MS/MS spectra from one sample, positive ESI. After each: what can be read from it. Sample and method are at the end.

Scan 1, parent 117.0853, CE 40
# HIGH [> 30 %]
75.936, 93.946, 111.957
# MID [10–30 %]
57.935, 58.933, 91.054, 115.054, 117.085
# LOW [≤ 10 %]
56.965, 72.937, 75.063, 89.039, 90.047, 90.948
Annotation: Formula: undetermined. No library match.

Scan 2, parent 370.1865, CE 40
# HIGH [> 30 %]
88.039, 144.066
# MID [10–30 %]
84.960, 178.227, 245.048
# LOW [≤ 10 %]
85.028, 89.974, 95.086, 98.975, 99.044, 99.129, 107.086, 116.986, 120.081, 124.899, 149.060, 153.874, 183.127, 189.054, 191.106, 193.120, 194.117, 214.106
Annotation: Tentative composition C18H28NO7+.
Peak formulas, by exact mass: 194.117 C11H16NO2+ | 191.106 C12H15O2+ | 189.054 C11H9O3+ | 149.060 C9H9O2+ | 144.066 C6H10NO3+ | 120.081 C8H10N+ | 107.086 C8H11+ | 99.044 C5H7O2+ | 95.086 C7H11+ | 88.039 C3H6NO2+ | 85.028 C4H5O2+

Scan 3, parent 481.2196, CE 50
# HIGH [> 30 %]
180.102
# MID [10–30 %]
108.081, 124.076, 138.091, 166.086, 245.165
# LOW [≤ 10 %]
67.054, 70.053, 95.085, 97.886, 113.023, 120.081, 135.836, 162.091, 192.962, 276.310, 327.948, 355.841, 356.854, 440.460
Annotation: Small ions: 138.091 C8H12NO+, 124.076 C7H10NO+, 120.081 C8H10N+, 113.023 C5H5O3+, 108.081 C7H10N+, 95.085 C7H11+. Candidate ion formulas, none certain: C24H37N2O4S2+ 0.12. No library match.

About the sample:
Organism listed for the study: Homo sapiens
Dataset: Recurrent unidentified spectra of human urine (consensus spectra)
